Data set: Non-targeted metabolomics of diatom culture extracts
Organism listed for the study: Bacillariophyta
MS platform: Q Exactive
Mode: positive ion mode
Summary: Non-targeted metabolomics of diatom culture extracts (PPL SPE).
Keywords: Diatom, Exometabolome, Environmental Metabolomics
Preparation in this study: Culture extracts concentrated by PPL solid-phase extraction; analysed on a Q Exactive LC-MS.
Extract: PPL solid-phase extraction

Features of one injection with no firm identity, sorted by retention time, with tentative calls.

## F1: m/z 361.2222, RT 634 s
strong (>30%): 129.0184 [C5H5O4+] 185.0809 [C9H13O4+]
medium (5-30%): 109.1015 [C8H13+] 95.0860 [C7H11+] 157.0132 [C6H5O5+] 123.0807 121.1015 123.1171 [C9H15+] 107.0859 [C8H11+]
weak (<5%): 81.0705 [C6H9+]
Identity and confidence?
[M+H]+ of C18H32O7; probably Tributyl citrate, CCCCOC(=O)CC(O)(CC(=O)OCCCC)C(=O)OCCCC or a near isomer.
Ranked candidates for C18H32O7 [M+H]+: Tributyl citrate, CCCCOC(=O)CC(O)(CC(=O)OCCCC)C(=O)OCCCC 0.44; tris(2-methylpropyl) 2-hydroxypropane-1,2,3-tricarboxylate, CC(C)COC(=O)CC(O)(CC(=O)OCC(C)C)C(=O)OCC(C)C 0.11; 5-hexoxy-3-hexoxycarbonyl-3-hydroxy-5-oxopentanoic acid, CCCCCCOC(=O)CC(O)(CC(=O)O)C(=O)OCCCCCC 0.07; CCCCCCOC(=O)CC(O)(CC(=O)OCCCCCC)C(=O)O 0.06; tributyl 1-hydroxypropane-1,2,3-tricarboxylate, CCCCOC(=O)CC(C(=O)OCCCC)C(O)C(=O)OCCCC 0.05; other 0.27

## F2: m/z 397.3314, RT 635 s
strong (>30%): 81.0705 [C6H9+] 379.3216 [C24H43O3+ (H2O lost)] 109.1015 [C8H13+] 99.0809 [C6H11O+] 95.0860 [C7H11+] 123.1170 [C9H15+] 121.1014 245.2262 263.2367 117.0912 [C6H13O2+]
Identity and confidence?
Likely the lipid MG 21:2 (C24H44O4, [M+H]+).

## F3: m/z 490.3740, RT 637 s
strong (>30%): 104.1074 [C5H14NO+] 490.3755 [C26H52NO7+ (precursor)]
medium (5-30%): 132.1020 [C6H14NO2+] 123.0443 [C7H7O2+]
weak (<5%): 86.0970 386.9601 109.1014 95.0861 123.0806
What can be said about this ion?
Tentatively LDGCC 16:0, CCCCCCCCCCCCCCCC(=O)OCC(O)COC(OCC[N+](C)(C)C)C(=O)[O-] or a related isomer (C26H51NO7, [M+H]+).
Ranked candidates for C26H51NO7 [M+H]+: LDGCC 16:0, CCCCCCCCCCCCCCCC(=O)OCC(O)COC(OCC[N+](C)(C)C)C(=O)[O-] 0.68; other 0.32

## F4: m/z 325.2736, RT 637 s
strong (>30%): 109.1015 [C8H13+] 307.2626 95.0860 [C7H11+] 123.1170 [C9H15+] 137.1325 [C10H17+] 151.1481 [C11H19+] 149.1324 [C11H17+]
medium (5-30%): 121.1014 81.0704 [C6H9+] 83.0861 [C6H11+]
What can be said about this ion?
C20H37O3+; most likely C20H36O3 as [M+H]+. No structure assigned.

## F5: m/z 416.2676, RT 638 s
strong (>30%): 319.2841 89.0602 [C4H9O2+] 151.0965 [C6H15O4+] 133.0860 [C6H13O3+]
medium (5-30%): 85.1017 [C6H13+] 109.1015 [C8H13+] 95.0860 [C7H11+] 123.1170 [C9H15+] 283.2832 107.0706 [C4H11O3+]
Best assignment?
Ion formula probably C18H42NO7S+.

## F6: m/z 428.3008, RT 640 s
strong (>30%): 87.0446 [C4H7O2+] 221.1171 [C13H17O3+] 103.0393 [C4H7O3+] 285.1330 135.0804 [C9H11O+]
medium (5-30%): 153.0910 [C9H13O2+] 121.0650 [C8H9O+] 85.1017 [C6H13+] 165.0909 [C10H13O2+] 133.0648 [C9H9O+]
Annotation?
Tentatively 2-[2-[2-[2-(4-nonylphenoxy)ethoxy]ethoxy]ethoxy]acetic acid, CCCCCCCCCc1ccc(OCCOCCOCCOCC(=O)O)cc1 or a related isomer (C23H38O6, [M+NH4]+).
Ranked candidates for C23H38O6 [M+NH4]+: 2-[2-[2-[2-(4-nonylphenoxy)ethoxy]ethoxy]ethoxy]acetic acid, CCCCCCCCCc1ccc(OCCOCCOCCOCC(=O)O)cc1 0.13; CCC(C)CCC(CC)c1ccc(OCCOCCOCCOCC(=O)O)cc1 0.04; other 0.83

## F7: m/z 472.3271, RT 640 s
strong (>30%): 103.0394 [C4H7O3+] 87.0446 [C4H7O2+] 197.1172 [C11H17O3+] 121.0650 [C8H9O+] 135.0805 [C9H11O+] 329.1594 109.0651 [C7H9O+] 165.0910 [C10H13O2+]
medium (5-30%): 179.1066 [C11H15O2+] 149.0961 [C10H13O+]
What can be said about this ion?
Tentatively CCCCCCCCCc1ccc(OCCOCCOCCOCCOCC(=O)O)cc1 or a related isomer (C25H42O7, [M+NH4]+).
Ranked candidates for C25H42O7 [M+NH4]+: CCCCCCCCCc1ccc(OCCOCCOCCOCCOCC(=O)O)cc1 0.21; CCC(C)CCC(CC)c1ccc(OCCOCCOCCOCCOCC(=O)O)cc1 0.09; CCCCCCC(C)(C)c1ccc(OCCOCCOCCOCCOCC(=O)O)cc1 (in silico) 0.05; other 0.65

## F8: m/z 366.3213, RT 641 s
strong (>30%): 89.0603 195.1228 [C8H19O5+] 133.0861 349.2954 [C19H41O5+ (NH3 lost)]
medium (5-30%): 109.1016 [C8H13+] 85.1018 [C6H13+] 95.0861 [C7H11+] 177.1124 123.1171 [C9H15+] 110.1049
What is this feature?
Tentatively 2-[2-[2-(2-undecoxyethoxy)ethoxy]ethoxy]ethanol, CCCCCCCCCCCOCCOCCOCCOCCO or a related isomer (C19H40O5, [M+NH4]+). Likely class: Organooxygen compounds.
Ranked candidates for C19H40O5 [M+NH4]+: 2-[2-[2-(2-undecoxyethoxy)ethoxy]ethoxy]ethanol, CCCCCCCCCCCOCCOCCOCCOCCO 0.26; other 0.74

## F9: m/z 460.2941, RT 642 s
strong (>30%): 363.3105 89.0602 [C4H9O2+] 133.0861 [C6H13O3+] 195.1228 [C8H19O5+]
medium (5-30%): 85.1018 [C6H13+] 177.1122 [C8H17O4+] 257.2475 [C16H33O2+] 151.0965 [C6H15O4+]
weak (<5%): 107.0707 [C4H11O3+] 317.1859
Which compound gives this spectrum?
Ion formula C20H46NO8S+; adduct and structure open.

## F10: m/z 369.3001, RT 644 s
strong (>30%): 327.0780 109.1015 [C8H13+] 333.2786 95.0860 [C7H11+] 123.1170 [C9H15+] 121.1014 81.0705 [C6H9+]
medium (5-30%): 97.1017 [C7H13+] 83.0861 [C6H11+] 137.0962 [C9H13O+]
What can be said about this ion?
Ion formula C22H41O4+; adduct and structure open.

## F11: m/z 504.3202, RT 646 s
strong (>30%): 407.3369 [C22H47O6+ (H3NO3S lost)] 89.0603 [C4H9O2+] 133.0861 [C6H13O3+]
medium (5-30%): 239.1489 [C10H23O6+] 85.1018 [C6H13+] 177.1123 [C8H17O4+] 257.2476 [C16H33O2+]
weak (<5%): 97.1017 [C7H13+] 151.0966 [C6H15O4+] 301.2739
Best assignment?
[M+NH4]+ of C22H46O9S; probably C12-alkyl-5-ethoxy-sulfate, CCCCCCCCCCCCOCCOCCOCCOCCOCCOS(=O)(=O)O or a near isomer. Likely class: Organic sulfuric acids and derivatives.
Ranked candidates for C22H46O9S [M+NH4]+: C12-alkyl-5-ethoxy-sulfate, CCCCCCCCCCCCOCCOCCOCCOCCOCCOS(=O)(=O)O 0.74; other 0.26

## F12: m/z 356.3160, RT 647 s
strong (>30%): 321.2786 109.1015 [C8H13+] 339.2891 151.1481 [C11H19+] 123.1170 [C9H15+] 95.0860 [C7H11+]
medium (5-30%): 149.1324 [C11H17+] 303.2679 137.0961 [C9H13O+] 121.1013
Which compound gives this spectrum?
C21H42NO3+; most likely C21H38O3 as [M+NH4]+. No structure assigned.

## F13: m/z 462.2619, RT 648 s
strong (>30%): 87.0447 [C4H7O2+] 103.0395 [C4H7O3+] 273.0889 [C13H18ClO4+] 85.1018 [C6H13+] 281.1667 [C17H26ClO+]
medium (5-30%): 155.0259 [C8H8ClO+] 319.0943 [C14H20ClO6+] 169.0415 [C9H10ClO+] 187.0522 [C9H12ClO2+] 131.0705 [C6H11O3+]
Best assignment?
Ion formula probably C23H41ClNO6+.
Ranked candidates for C23H37ClO6 [M+NH4]+: CCCCCCC(C)(C)c1ccc(OCCOCCOCCOCC(=O)O)c(Cl)c1 (in silico) 0.11; other 0.89

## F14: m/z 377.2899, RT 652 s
strong (>30%): 123.0807
medium (5-30%): 89.0603 [C4H9O2+] 103.0395 [C4H7O3+] 121.1015 87.0447 [C4H7O2+] 181.1224 [C11H17O2+] 85.1018 [C6H13+] 109.1016 [C8H13+] 163.0967 [C7H15O4+] 95.0861 [C7H11+]
Identity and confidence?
C20H41O6+; most likely C20H40O6 as [M+H]+. No structure assigned.

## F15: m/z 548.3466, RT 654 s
strong (>30%): 89.0603 [C4H9O2+] 451.3632 [C24H51O7+ (H3NO3S lost)] 133.0862 [C6H13O3+]
medium (5-30%): 177.1123 [C8H17O4+] 283.1753 [C12H27O7+] 85.1018 [C6H13+] 257.2477 [C16H33O2+] 468.3901 301.2740 [C18H37O3+]
weak (<5%): 97.1017 [C7H13+]
What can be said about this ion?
Tentatively CCCCCCCCCCCCOCCOCCOCCOCCOCCOCCOS(=O)(=O)O or a related isomer (C24H50O10S, [M+NH4]+). Likely class: Organic sulfuric acids and derivatives.
Ranked candidates for C24H50O10S [M+NH4]+: CCCCCCCCCCCCOCCOCCOCCOCCOCCOCCOS(=O)(=O)O 0.70; other 0.30

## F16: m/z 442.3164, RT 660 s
strong (>30%): 117.0549 [C5H9O3+]
medium (5-30%): 109.1015 [C8H13+] 299.1487 165.0911 [C10H13O2+] 121.0650 [C8H9O+] 95.0860 [C7H11+] 85.1018 [C6H13+] 123.1170 [C9H15+] 109.0651 [C7H9O+] 123.0807
Identity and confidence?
Tentatively CCCCCCCCCc1ccc(OCCOCCOCCOCC(=O)OC)cc1 or a related isomer (C24H40O6, [M+NH4]+).
Ranked candidates for C24H40O6 [M+NH4]+: CCCCCCCCCc1ccc(OCCOCCOCCOCC(=O)OC)cc1 0.17; other 0.83

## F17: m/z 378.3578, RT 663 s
strong (>30%): 89.0602 151.0965 [C6H15O4+] 133.0860 195.1227
medium (5-30%): 196.1261 255.2317 90.0635 134.0894 87.0446 [C4H7O2+] 107.0706 [C4H11O3+]
Best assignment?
Ion formula probably C21H48NO4+.
Ranked candidates for C21H44O4 [M+NH4]+: 2-[2-(2-pentadecoxyethoxy)ethoxy]ethanol, CCCCCCCCCCCCCCCOCCOCCOCCO 0.47; other 0.53

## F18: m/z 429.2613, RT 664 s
strong (>30%): 429.2610 [C24H38NaO5+ (precursor)]
medium (5-30%): 301.1409 317.1360 [C16H22NaO5+] 109.1016 [C8H13+] 189.0160 [C8H6NaO4+] 95.0861 [C7H11+]
weak (<5%): 169.1201 [C8H18NaO2+] 123.1171 [C9H15+] 81.0705 [C6H9+] 123.0808
What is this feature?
C24H38NaO5+; most likely C24H38O5 as [M+Na]+. No structure assigned.

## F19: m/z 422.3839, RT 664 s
strong (>30%): 255.2319 195.1228 [C8H19O5+]
medium (5-30%): 89.0603 127.1120 [C8H15O+] 109.1016 [C8H13+] 133.0861 149.0235 87.0446 [C4H7O2+]
weak (<5%): 95.0861 [C7H11+] 177.1125
What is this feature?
Ion formula probably C23H52NO5+.

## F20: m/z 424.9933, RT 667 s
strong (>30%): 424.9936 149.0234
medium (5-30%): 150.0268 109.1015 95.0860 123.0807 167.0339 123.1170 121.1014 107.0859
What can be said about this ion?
Small ions: 149.0234 C8H5O3+, 123.1170 C9H15+, 109.1015 C8H13+, 107.0859 C8H11+, 95.0860 C7H11+.

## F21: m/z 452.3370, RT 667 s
strong (>30%): 149.0235 [C8H5O3+] 89.0603 195.1228 [C8H19O5+] 117.0550 [C5H9O3+]
medium (5-30%): 133.0861 167.0340 [C8H7O4+] 85.1018 [C6H13+] 123.0807 109.1016 [C8H13+] 95.0861 [C7H11+]
Best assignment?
Ion formula probably C26H46NO5+.

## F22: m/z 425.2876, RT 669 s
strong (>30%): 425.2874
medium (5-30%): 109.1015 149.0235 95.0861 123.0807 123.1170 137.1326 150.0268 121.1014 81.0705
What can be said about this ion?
Small ions: 149.0235 C8H5O3+, 137.1326 C10H17+, 123.1170 C9H15+, 109.1015 C8H13+, 95.0861 C7H11+, 81.0705 C6H9+. Ranked ion formulas (unconfirmed): C22H42NaO6+, score 0.09.

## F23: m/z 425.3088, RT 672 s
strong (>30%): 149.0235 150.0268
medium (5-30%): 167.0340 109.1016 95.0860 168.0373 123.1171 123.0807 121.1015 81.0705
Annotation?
Small ions: 149.0235 C8H5O3+, 123.1171 C9H15+, 109.1016 C8H13+, 95.0860 C7H11+, 81.0705 C6H9+.

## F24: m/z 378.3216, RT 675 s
strong (>30%): 87.0447 [C4H7O2+] 151.0967 [C6H15O4+] 123.0807 89.0603 124.0841 107.0707 [C4H11O3+] 93.0704 [C7H9+] 103.0758 [C5H11O2+]
medium (5-30%): 133.1014 [C10H13+] 117.0550 [C5H9O3+]
Best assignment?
Ion formula probably C20H44NO5+.

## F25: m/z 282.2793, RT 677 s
strong (>30%): 282.2791 [C18H36NO+ (precursor)] 83.0862 [C6H11+] 97.1017 [C7H13+] 247.2421 [C18H31+ (H2O + NH3 lost)]
medium (5-30%): 265.2526 [C18H33O+ (NH3 lost)] 95.0860 [C7H11+] 121.1014 135.1170 [C10H15+] 81.0705 [C6H9+] 109.1017 [C8H13+]
Annotation?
Tentatively the lipid FA 18:1 amide (C18H35NO, [M+H]+).

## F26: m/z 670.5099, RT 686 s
strong (>30%): 283.2633 [C18H35O2+]
medium (5-30%): 95.0861 [C7H11+] 89.0603 [C4H9O2+] 109.1016 [C8H13+] 123.0808 131.1068 [C7H15O2+] 121.1015 81.0705 [C6H9+] 133.0860 [C6H13O3+] 119.0858 [C9H11+]
Best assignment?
Tentatively CCCCCCCCCCCCCCCC(=O)OCCOCCOCCOCCOCCOCCOCCOCCOCCO or a related isomer (C34H68O11, [M+NH4]+). Likely class: Fatty Acyls.
Ranked candidates for C34H68O11 [M+NH4]+: CCCCCCCCCCCCCCCC(=O)OCCOCCOCCOCCOCCOCCOCCOCCOCCO 0.38; other 0.62

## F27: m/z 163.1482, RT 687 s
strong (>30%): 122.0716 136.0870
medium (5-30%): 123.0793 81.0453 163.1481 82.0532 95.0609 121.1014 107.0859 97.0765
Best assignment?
Ion formula C12H19+; adduct and structure open. May be an in-source fragment. Some main peaks are unassigned, so the spectrum may be mixed.

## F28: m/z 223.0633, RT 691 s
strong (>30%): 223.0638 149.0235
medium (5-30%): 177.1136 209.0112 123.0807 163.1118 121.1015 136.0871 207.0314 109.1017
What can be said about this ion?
Small ions: 136.0871 C7H10N3+.

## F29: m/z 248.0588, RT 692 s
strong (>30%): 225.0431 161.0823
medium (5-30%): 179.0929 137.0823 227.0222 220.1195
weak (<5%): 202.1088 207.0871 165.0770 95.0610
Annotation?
Small ions: 161.0823 C8H9N4+.

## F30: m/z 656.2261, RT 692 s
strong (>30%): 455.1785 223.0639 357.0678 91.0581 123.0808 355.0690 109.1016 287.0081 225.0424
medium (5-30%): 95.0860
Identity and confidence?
Small ions: 109.1016 C8H13+, 95.0860 C7H11+.

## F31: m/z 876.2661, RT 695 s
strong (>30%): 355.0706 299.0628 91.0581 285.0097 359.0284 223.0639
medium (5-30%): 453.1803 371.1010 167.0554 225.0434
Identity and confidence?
Reads as siloxane background ion.

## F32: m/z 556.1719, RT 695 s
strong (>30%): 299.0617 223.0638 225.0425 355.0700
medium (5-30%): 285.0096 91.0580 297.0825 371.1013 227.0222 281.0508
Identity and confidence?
Reads as siloxane background ion.

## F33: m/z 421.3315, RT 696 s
strong (>30%): 270.2510 95.0861 [C7H11+] 109.1016 [C8H13+] 385.3095 403.3205 81.0705 [C6H9+] 121.1015 107.0860 [C8H11+] 123.0807 123.1172 [C9H15+]
Annotation?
Ion formula C26H45O4+; adduct and structure open.

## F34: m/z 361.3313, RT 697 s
strong (>30%): 89.0603 151.0966 [C6H15O4+]
medium (5-30%): 85.1018 [C6H13+] 133.0862 109.1017 [C8H13+] 95.0861 [C7H11+] 123.0806 97.1019 [C7H13+] 83.0862 [C6H11+] 81.0705 [C6H9+]
Best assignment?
[M+H]+ of C21H44O4; probably 2-[2-(2-pentadecoxyethoxy)ethoxy]ethanol, CCCCCCCCCCCCCCCOCCOCCOCCO or a near isomer. Likely class: Organooxygen compounds.
Ranked candidates for C21H44O4 [M+H]+: 2-[2-(2-pentadecoxyethoxy)ethoxy]ethanol, CCCCCCCCCCCCCCCOCCOCCOCCO 0.70; other 0.30
